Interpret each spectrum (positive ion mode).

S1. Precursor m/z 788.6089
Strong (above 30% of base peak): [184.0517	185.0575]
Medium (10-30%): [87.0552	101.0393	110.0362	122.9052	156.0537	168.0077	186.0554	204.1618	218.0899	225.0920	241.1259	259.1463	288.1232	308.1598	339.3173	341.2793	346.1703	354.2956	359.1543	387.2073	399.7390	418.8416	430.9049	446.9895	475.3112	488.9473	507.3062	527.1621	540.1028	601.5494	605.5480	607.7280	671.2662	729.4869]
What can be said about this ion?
Fragments with one fitting formula: 101.0393 C8H5+, 87.0552 C3H7N2O+. Eluted at 4.7 min.

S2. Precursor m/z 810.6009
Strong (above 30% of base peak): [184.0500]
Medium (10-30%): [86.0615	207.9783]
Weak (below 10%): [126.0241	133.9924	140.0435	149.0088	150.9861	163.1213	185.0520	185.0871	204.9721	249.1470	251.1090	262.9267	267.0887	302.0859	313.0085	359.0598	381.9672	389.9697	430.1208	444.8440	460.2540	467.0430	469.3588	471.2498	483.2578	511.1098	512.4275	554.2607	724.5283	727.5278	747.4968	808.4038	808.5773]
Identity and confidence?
A weak lead: PC 38:4, C46H85NO8P, [M]+. Eluted at 5.1 min.
Annotated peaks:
- 727.5278 C41H76O8P+ loss of C5H9N
- 724.5283 C41H75NO7P+ loss of C5H10O
- 512.4275 C30H58NO5+
- 471.2498 C24H40O7P+
- 249.1470 C15H21O3+

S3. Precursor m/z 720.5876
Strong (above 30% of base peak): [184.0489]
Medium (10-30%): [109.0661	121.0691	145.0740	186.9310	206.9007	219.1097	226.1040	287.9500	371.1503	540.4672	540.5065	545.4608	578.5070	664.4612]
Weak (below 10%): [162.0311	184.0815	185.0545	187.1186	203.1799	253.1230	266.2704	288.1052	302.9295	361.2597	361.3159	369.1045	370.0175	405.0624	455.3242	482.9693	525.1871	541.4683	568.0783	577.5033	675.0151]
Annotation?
A weak lead: PC O-32:0, C40H82NO7P, [M+H]+. Eluted at 5.3 min.
Annotated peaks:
- 203.1799 C15H23+
- 162.0311 C5H9NO3P+

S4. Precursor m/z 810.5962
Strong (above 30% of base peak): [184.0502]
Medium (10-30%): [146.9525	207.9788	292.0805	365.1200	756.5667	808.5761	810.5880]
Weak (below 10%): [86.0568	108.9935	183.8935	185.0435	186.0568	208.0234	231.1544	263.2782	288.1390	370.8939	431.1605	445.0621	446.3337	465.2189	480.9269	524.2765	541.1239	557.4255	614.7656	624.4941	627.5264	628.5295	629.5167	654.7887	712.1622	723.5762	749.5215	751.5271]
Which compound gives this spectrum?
Best ion formula, uncertain: C46H85NO8P+. This scan alone may not settle the call. Eluted at 5.4 min.
Annotated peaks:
- 756.5667 C46H79NO5P+ loss of 3 H2O
- 751.5271 C43H76O8P+ loss of C3H9N
- 628.5295 C40H70NO4+
- 624.4941 C33H71NO7P+
- 288.1390 C20H18NO+
- 208.0234 C9H6NO5+
- 185.0435 C8H9O5+

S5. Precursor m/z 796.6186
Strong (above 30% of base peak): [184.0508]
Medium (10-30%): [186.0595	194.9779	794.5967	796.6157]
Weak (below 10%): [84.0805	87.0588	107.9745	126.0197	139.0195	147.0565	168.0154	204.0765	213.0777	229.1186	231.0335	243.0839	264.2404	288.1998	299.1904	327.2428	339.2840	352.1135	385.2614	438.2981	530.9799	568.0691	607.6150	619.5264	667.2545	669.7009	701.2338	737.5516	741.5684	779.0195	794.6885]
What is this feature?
Fragments with one fitting formula: 126.0197 C5H4NO3+, 84.0805 C5H10N+. Eluted at 5.5 min.

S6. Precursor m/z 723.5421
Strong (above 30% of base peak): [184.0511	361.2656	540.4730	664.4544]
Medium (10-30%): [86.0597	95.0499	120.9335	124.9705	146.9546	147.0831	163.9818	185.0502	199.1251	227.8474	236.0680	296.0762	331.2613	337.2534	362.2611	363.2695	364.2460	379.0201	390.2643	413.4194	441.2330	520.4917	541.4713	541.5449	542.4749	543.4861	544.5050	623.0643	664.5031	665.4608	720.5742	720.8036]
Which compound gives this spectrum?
Fragments with one fitting formula: 95.0499 C6H7O+, 86.0597 C4H8NO+. Eluted at 5.5 min.

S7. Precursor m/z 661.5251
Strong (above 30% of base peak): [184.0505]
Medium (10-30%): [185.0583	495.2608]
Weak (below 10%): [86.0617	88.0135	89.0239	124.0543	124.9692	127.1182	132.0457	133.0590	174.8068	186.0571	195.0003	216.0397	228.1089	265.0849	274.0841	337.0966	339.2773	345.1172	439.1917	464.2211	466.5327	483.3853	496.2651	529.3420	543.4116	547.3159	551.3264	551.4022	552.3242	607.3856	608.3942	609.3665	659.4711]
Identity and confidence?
Fragments with one fitting formula: 89.0239 C3H5O3+. Formula candidates: C36H74N2O6P+ 0.10. Eluted at 6.0 min.

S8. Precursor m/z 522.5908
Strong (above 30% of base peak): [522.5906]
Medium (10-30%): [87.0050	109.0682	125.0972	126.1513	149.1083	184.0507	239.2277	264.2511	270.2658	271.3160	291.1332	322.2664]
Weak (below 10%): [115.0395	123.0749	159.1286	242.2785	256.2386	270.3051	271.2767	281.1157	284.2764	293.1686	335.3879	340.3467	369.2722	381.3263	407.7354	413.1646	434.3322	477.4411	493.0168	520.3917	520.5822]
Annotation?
Fragments with one fitting formula: 125.0972 C8H13O+, 115.0395 C5H7O3+. Eluted at 6.2 min.

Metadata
Acquired on: maXis
Method: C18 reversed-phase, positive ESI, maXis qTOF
Run type: blank
Project: Cross Sectional CF Sputum Samples
Repository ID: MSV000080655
